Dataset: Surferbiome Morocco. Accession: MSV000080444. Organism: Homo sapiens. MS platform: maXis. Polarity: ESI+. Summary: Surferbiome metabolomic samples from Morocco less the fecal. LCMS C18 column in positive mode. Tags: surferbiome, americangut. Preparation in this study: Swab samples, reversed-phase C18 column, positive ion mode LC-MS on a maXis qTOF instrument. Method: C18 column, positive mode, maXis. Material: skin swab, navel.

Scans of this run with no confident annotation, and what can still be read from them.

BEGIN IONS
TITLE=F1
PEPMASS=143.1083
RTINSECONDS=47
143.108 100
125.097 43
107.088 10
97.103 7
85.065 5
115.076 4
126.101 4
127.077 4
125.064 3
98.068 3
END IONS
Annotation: C8H15O2+; most likely C8H14O2 as [M+H]+. No structure assigned. This scan alone may not settle the call. (p = 0.74).
Chance of each structure for C8H14O2 [M+H]+: 0.14 CCCC1CCCC(=O)O1 | 0.04 6,7-dimethyloxepan-2-one, CC1CCCC(=O)OC1C | 0.04 gamma-Octanolactone, CCCCC1CCC(=O)O1 | 0.03 7-ethyloxepan-2-one, CCC1CCCCC(=O)O1 | 0.75 something else
Peaks: 143.108 C8H15O2+ precursor | 127.077 C7H11O2+ | 125.097 C8H13O+ | 115.076 C6H11O2+ | 97.103 C7H13+ | 85.065 C5H9O+

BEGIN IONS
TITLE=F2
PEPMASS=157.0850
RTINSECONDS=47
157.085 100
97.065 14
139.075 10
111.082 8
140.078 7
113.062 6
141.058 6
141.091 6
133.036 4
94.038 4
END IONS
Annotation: Best ion formula, uncertain: C6H14NaO3+. Another ion of the same compound would help confirm this.

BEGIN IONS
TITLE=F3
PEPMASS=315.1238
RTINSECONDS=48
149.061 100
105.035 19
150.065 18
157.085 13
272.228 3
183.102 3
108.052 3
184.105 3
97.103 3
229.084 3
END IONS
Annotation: [M+H]+ of C18H18O5, probably Diethylene glycol dibenzoate, O=C(OCCOCCOC(=O)c1ccccc1)c1ccccc1. This scan alone may not settle the call. (p = 0.83).
Chance of each structure for C18H18O5 [M+H]+: 0.83 Diethylene glycol dibenzoate, O=C(OCCOCCOC(=O)c1ccccc1)c1ccccc1 | 0.17 something else
Peaks: 149.061 C9H9O2+ | 105.035 C7H5O+ benzoyl

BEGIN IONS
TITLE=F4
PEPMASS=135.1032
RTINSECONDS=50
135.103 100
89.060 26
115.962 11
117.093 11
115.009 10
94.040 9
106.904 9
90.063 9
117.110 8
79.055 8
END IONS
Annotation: Ion formula C6H15O3+; adduct and structure open. This scan alone may not settle the call.

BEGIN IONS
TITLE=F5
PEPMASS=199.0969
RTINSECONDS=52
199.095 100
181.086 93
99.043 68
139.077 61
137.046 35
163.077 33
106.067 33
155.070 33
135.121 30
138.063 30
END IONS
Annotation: Ion formula C8H16NaO4+; adduct and structure open. Another ion of the same compound would help confirm this.

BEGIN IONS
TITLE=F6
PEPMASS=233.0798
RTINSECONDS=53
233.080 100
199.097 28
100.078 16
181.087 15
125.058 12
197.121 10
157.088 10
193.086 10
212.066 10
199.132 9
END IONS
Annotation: Best ion formula, uncertain: C11H14NaO4+. This scan alone may not settle the call.

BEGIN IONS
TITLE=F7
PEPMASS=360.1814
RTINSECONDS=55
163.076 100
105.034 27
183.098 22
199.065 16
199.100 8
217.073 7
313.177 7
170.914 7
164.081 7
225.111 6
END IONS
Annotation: C20H26NO5+; most likely C20H25NO5 as [M+H]+. No structure assigned. This scan alone may not settle the call. (p = 0.76).
Chance of each structure for C20H22O5 [M+NH4]+: 0.10 Di(propylene glycol) dibenzoate, CC(COCC(C)OC(=O)c1ccccc1)OC(=O)c1ccccc1 | 0.90 something else
Peaks: 199.100 C10H15O4+ | 163.076 C10H11O2+ | 105.034 C7H5O+

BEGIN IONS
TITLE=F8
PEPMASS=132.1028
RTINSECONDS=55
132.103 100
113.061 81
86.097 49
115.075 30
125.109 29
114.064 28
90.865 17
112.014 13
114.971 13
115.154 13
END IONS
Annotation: C6H14NO2+; most likely C6H13NO2 as [M+H]+. No structure assigned.

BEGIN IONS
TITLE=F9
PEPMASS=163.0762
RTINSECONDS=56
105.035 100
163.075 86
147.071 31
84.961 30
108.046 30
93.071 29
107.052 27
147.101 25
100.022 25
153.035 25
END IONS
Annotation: Best ion formula, uncertain: C10H11O2+. This scan alone may not settle the call.

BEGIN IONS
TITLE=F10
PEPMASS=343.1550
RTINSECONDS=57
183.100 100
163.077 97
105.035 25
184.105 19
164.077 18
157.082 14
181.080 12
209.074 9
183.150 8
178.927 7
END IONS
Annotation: Best ion formula, uncertain: C20H23O5+.

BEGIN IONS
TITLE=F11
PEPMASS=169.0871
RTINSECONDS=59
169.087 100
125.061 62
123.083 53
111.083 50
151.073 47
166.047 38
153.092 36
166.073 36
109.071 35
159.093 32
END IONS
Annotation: Ion formula C9H13O3+; adduct and structure open.

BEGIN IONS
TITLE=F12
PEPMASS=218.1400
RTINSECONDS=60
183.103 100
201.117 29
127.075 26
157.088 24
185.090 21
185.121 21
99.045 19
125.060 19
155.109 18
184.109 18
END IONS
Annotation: Ion formula C10H20NO4+; adduct and structure open.

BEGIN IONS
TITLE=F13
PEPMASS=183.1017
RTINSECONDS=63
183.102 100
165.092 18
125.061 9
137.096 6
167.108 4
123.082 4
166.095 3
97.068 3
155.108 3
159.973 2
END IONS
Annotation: Best ion formula, uncertain: C10H15O3+. (p = 0.81).
Peaks: 183.102 C10H15O3+ precursor | 165.092 C10H13O2+ | 155.108 C9H15O2+ | 137.096 C9H13O+ | 125.061 C7H9O2+ | 123.082 C8H11O+

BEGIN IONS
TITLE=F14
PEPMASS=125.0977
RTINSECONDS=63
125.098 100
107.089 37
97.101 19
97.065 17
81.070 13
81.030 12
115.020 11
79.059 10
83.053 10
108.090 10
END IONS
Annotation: Ion formula C8H13O+; adduct and structure open. This scan alone may not settle the call.

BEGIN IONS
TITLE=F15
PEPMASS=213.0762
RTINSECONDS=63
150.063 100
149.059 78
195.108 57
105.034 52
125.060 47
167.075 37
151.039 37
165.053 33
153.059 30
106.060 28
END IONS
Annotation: Losses from the precursor: CH2O2 + H2O to 149.059.

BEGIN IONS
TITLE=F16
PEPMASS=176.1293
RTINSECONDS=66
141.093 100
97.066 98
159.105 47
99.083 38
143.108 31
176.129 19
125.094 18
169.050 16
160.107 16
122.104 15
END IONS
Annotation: Ion formula C8H18NO3+; adduct and structure open.

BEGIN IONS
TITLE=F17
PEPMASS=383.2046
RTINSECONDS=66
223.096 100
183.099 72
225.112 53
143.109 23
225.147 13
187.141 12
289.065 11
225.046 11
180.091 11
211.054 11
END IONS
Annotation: By mass alone: 143.109 C8H15O2+.

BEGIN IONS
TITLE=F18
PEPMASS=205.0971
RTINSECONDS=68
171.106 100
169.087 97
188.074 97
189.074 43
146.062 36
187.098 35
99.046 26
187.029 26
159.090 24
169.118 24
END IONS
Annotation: Ion formula C11H13N2O2+; adduct and structure open. This scan alone may not settle the call. Some main peaks are unassigned, so the spectrum may be mixed.

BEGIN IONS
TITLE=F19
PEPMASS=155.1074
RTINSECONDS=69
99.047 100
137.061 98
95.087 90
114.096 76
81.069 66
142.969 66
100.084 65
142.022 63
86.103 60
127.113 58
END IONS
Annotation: Losses from the precursor: CO to 127.113, C2H4O2 to 95.087. By mass alone: 95.087 C7H11+.

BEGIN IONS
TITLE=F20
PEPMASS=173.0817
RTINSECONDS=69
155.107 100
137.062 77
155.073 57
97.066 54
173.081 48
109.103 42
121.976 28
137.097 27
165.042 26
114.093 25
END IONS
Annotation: Best ion formula, uncertain: C8H13O4+. Some main peaks are unassigned, so the spectrum may be mixed.

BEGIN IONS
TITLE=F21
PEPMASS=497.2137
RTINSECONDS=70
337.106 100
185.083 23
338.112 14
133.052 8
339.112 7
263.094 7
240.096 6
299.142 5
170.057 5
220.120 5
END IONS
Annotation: Tentative formulas, best first: C27H33N2O5S+ 0.10.

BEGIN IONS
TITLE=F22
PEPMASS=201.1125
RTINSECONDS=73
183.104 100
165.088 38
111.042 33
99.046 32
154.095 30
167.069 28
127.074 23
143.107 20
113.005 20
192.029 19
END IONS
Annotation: Best ion formula, uncertain: C10H17O4+. Some main peaks are unassigned, so the spectrum may be mixed.

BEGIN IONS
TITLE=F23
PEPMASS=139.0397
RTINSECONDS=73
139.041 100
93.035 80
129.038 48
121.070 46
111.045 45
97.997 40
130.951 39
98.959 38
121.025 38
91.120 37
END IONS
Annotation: Best ion formula, uncertain: C7H7O3+.

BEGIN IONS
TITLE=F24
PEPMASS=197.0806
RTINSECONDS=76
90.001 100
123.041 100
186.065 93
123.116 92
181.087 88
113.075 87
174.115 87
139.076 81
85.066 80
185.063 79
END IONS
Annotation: Best ion formula, uncertain: C8H14NaO4+. The call may need more than this one scan.

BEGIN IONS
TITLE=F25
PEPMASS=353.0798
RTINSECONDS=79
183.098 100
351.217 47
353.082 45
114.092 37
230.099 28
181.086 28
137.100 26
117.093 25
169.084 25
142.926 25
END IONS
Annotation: Best ion formula, uncertain: C18H18KO5+. Another ion of the same compound would help confirm this. Some main peaks are unassigned, so the spectrum may be mixed.

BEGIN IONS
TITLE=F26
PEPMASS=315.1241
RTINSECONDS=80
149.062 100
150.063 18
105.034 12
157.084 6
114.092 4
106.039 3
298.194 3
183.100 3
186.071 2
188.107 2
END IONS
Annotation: [M+H]+ of C18H18O5; probably Diethylene glycol dibenzoate, O=C(OCCOCCOC(=O)c1ccccc1)c1ccccc1 or a near isomer. (p = 0.85).
Chance of each structure for C18H18O5 [M+H]+: 0.40 Diethylene glycol dibenzoate, O=C(OCCOCCOC(=O)c1ccccc1)c1ccccc1 | 0.60 something else
Peaks: 149.062 C9H9O2+ | 105.034 C7H5O+

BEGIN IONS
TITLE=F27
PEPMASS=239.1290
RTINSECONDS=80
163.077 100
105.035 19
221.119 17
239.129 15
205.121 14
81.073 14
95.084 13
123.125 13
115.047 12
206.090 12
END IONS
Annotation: Best ion formula, uncertain: C13H19O4+.

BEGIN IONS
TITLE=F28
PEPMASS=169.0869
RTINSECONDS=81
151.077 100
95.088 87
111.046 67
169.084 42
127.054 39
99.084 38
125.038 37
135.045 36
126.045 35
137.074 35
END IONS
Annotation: Ion formula C9H13O3+; adduct and structure open.

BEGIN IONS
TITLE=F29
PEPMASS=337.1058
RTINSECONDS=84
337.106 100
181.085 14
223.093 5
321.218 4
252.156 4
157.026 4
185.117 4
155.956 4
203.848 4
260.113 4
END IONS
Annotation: Ion formula C18H18NaO5+; adduct and structure open. Another ion of the same compound would help confirm this.

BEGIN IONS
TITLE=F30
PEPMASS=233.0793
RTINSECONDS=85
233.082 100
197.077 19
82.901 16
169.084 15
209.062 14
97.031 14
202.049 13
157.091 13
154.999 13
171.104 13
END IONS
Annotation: Best ion formula, uncertain: C11H14NaO4+. Another ion of the same compound would help confirm this. Some main peaks are unassigned, so the spectrum may be mixed.

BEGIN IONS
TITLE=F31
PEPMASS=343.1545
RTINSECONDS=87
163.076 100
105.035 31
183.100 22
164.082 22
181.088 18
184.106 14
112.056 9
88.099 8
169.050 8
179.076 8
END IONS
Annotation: [M+H]+ of C20H22O5; probably Di(propylene glycol) dibenzoate, CC(COCC(C)OC(=O)c1ccccc1)OC(=O)c1ccccc1 or a near isomer. (p = 0.74).
Chance of each structure for C20H22O5 [M+H]+: 0.43 Di(propylene glycol) dibenzoate, CC(COCC(C)OC(=O)c1ccccc1)OC(=O)c1ccccc1 | 0.06 3-(3-benzoyloxypropoxy)propyl benzoate, O=C(OCCCOCCCOC(=O)c1ccccc1)c1ccccc1 | 0.06 2-(2-benzoyloxypropoxy)propyl benzoate, CC(COC(=O)c1ccccc1)OCC(C)OC(=O)c1ccccc1 | 0.45 something else
Peaks: 181.088 C10H13O3+ | 169.050 C8H9O4+ | 163.076 C10H11O2+ | 105.035 C7H5O+

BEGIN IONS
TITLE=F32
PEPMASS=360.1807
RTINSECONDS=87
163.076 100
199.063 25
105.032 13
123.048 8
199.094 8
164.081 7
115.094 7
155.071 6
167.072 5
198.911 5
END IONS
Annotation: Best ion formula, uncertain: C20H26NO5+. (p = 0.57).
Peaks: 199.063 C9H11O5+ | 167.072 C9H11O3+ | 163.076 C10H11O2+ | 155.071 C8H11O3+

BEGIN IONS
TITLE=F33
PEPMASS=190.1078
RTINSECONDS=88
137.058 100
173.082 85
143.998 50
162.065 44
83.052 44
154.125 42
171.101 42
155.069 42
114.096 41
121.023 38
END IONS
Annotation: Losses from the precursor: NH3 to 173.082.

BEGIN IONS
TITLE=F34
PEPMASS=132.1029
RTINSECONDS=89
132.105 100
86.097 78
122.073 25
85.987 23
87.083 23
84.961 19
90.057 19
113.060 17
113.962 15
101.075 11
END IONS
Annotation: Losses from the precursor: CH2O2 to 86.097. By mass alone: 90.057 C3H8NO2+, 86.097 C5H12N+. Often a marker: 86.097 (leucine or isoleucine immonium); isomers are possible.
